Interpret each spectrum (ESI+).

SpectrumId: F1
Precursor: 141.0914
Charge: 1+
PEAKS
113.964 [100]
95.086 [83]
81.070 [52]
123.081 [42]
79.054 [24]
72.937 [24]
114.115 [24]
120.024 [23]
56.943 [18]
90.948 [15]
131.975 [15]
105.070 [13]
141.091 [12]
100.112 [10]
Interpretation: Ion formula C8H13O2+; adduct and structure open. Retention 2.4 min.

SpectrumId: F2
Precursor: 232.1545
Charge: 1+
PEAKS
85.029 [100] C4H5O2+
153.029 [76]
145.050 [68] C6H9O4+ (C5H13N lost)
69.070 [44] C5H9+
86.097 [33]
99.044 [19] C5H7O2+
70.074 [15]
129.091 [15] C7H13O2+
146.053 [14]
125.936 [12]
100.039 [12]
86.032 [10]
103.039 [9] C4H7O3+
127.039 [9] C6H7O3+
Interpretation: Best ion formula, uncertain: C11H22NO4+. Confidence 0.81. Retention 2.4 min.

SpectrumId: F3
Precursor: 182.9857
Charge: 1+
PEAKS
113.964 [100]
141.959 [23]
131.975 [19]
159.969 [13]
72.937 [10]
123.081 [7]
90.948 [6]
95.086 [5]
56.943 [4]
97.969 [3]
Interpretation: Likely inorganic or metal-containing ion. Confidence 0.80. Retention 2.4 min.

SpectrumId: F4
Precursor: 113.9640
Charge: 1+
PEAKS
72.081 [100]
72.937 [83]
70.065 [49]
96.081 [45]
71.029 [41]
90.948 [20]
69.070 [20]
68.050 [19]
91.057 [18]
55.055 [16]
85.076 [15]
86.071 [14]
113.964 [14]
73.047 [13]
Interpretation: Reads as iron adduct ion (FeC2H4NO+). A better scan would help confirm this. Confidence 0.95. Retention 2.4 min.

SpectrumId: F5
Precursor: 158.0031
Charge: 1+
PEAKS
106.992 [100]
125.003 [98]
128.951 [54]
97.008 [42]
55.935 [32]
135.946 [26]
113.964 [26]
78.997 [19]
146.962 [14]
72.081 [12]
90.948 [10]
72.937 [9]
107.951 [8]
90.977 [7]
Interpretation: Likely inorganic or metal-containing ion. A better scan would help confirm this. Confidence 0.78. Retention 2.4 min.

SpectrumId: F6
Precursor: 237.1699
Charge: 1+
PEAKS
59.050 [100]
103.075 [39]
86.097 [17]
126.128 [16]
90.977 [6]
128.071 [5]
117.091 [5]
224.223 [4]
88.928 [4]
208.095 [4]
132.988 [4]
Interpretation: Small ions: 126.128 C8H16N+, 103.075 C5H11O2+, 86.097 C5H12N+, 59.050 C3H7O+. Often a marker: 86.097 (leucine or isoleucine immonium); isomers are possible. No formula scored well. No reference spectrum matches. Retention 2.5 min.

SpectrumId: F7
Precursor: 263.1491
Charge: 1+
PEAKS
123.081 [100] C8H11O+
177.091 [66] C11H13O2+ (CH10O4 lost)
151.076 [50] C9H11O2+
227.128 [49] C12H19O4+ (2 H2O lost)
195.102 [31] C11H15O3+ (CH8O3 lost)
187.097 [25] C9H15O4+ (C3H8O2 lost)
169.086 [25] C9H13O3+ (C3H10O3 lost)
213.113 [24] C11H17O4+ (CH6O2 lost)
95.086 [22] C7H11+
81.070 [18] C6H9+
159.080 [14] C11H11O+
141.091 [13] C8H13O2+
149.096 [13] C10H13O+
131.086 [12] C10H11+
Interpretation: Ion C12H23O6+, likely [M+H]+ of C12H22O6; structure open. Confidence 0.90. Retention 2.5 min.

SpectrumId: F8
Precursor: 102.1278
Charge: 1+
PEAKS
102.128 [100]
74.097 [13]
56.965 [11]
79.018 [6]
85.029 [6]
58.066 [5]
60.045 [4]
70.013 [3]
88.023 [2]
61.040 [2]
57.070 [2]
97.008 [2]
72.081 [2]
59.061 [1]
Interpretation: Ion C6H16N+, likely [M+H]+ of C6H15N; structure open. Retention 2.5 min.

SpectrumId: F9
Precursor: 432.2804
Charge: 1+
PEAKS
89.060 [100] C4H9O2+
133.086 [45] C6H13O3+
177.113 [12] C8H17O4+
231.061 [9]
415.252 [8]
127.094 [5]
87.044 [5] C4H7O2+
327.203 [5] C14H31O8+
90.063 [5]
197.130 [5]
330.651 [5]
256.186 [5]
335.272 [4]
231.998 [4]
Interpretation: Tentatively Nonaethylene glycol, OCCOCCOCCOCCOCCOCCOCCOCCOCCO (C18H38O10, [M+NH4]+). Class: Organooxygen compounds. A better scan would help confirm this. Confidence 0.64. Retention 2.5 min.
Possible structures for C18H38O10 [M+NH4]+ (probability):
- Nonaethylene glycol, OCCOCCOCCOCCOCCOCCOCCOCCOCCO (0.64)
- none of these (0.36)

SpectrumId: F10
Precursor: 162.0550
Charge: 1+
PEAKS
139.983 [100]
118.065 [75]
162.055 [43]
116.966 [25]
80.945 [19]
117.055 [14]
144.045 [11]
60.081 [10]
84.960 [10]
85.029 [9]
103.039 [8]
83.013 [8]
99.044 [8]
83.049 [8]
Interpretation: Ion C9H8NO2+, likely [M+H]+ of C9H7NO2; structure open. Some main peaks are unassigned, so the spectrum may be mixed. Retention 2.5 min.

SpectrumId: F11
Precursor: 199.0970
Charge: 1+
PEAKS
121.065 [100] C8H9O+ (C2H6O3 lost)
149.060 [84] C9H9O2+ (CH6O2 lost)
128.951 [63]
93.070 [33] C7H9+
106.992 [29]
79.054 [25] C6H7+
158.003 [25]
125.003 [24]
135.946 [18]
158.962 [18]
107.049 [17] C7H7O+ (C3H8O3 lost)
146.962 [16]
150.063 [12]
122.068 [10]
Interpretation: Ion C10H15O4+, likely [M+H]+ of C10H14O4; structure open. Confidence 0.75. Retention 2.5 min.

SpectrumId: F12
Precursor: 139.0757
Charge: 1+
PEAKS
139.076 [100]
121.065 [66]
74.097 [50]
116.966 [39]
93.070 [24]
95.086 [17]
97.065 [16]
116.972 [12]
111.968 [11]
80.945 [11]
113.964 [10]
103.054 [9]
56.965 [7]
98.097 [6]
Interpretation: Ion formula C8H11O2+; adduct and structure open. A better scan would help confirm this. Retention 2.5 min.

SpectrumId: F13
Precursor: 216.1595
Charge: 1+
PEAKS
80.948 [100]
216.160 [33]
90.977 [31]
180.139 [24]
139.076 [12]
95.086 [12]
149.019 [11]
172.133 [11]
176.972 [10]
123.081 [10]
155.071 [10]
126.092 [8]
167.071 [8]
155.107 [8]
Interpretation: Ion formula C11H22NO3+; adduct and structure open. A better scan would help confirm this. Some main peaks are unassigned, so the spectrum may be mixed. Retention 2.5 min.

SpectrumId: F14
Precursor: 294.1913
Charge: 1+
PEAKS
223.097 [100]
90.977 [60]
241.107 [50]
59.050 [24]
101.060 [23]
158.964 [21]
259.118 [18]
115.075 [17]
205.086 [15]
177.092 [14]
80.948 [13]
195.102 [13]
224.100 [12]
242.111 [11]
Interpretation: Best ion formula, uncertain: C13H28NO6+. A better scan would help confirm this. Some main peaks are unassigned, so the spectrum may be mixed. Retention 2.6 min.

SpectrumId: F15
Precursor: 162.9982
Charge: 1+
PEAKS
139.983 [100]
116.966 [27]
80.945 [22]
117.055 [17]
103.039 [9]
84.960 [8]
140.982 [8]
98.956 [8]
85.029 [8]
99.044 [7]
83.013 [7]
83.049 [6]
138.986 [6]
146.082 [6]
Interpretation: Likely inorganic or metal-containing ion. A better scan would help confirm this. Confidence 0.78. Retention 2.6 min.

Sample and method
Species: Homo sapiens
MS platform: Q Exactive
Study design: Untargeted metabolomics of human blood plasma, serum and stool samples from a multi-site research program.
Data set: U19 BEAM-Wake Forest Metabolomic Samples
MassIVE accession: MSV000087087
